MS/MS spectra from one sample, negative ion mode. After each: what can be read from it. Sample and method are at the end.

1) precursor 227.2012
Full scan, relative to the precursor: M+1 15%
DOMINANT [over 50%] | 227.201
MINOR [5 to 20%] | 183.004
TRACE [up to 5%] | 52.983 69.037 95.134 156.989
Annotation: Best ion formula, uncertain: C14H27O2-. Eluted at 86 s. Energy setting: 32.5.

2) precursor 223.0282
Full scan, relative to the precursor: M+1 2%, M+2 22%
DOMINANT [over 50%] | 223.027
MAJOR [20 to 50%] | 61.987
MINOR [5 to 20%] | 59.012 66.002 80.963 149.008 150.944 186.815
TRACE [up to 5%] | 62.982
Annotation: Likely inorganic or metal-containing ion. Eluted at 236 s. Energy setting: 32.5.

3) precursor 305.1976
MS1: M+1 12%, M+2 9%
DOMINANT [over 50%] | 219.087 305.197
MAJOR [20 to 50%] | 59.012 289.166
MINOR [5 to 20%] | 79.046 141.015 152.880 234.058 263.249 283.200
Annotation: Candidate ion formulas, none certain: C16H25N4O2- (48% of fragment height). Eluted at 278 s. Energy setting: 32.5.

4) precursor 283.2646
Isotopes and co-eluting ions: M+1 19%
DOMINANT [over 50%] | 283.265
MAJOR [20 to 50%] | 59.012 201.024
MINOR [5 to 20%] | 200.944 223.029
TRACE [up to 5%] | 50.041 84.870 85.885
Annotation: Best ion formula, uncertain: C18H35O2-. This spectrum alone may not be enough to confirm it. Eluted at 285 s. Energy setting: 32.5.

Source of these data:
Sample origin: Homo sapiens
Instrument: Thermo Q Exactive Orbitrap
Study design: Human CD34+ derived erythroid cells were CRISPR edited to delete GLUT1 (SLC2A1) or given a non-targeting guide, then differentiated into reticulocytes. Metabolomics and lipidomics were run to find metabolic changes from GLUT1 absence.
Sample: method: lipidomics, negative mode; extract: MeOH:MeCN:H2O (5:3:2); material: cultured CD34+-derived reticulocytes
Study: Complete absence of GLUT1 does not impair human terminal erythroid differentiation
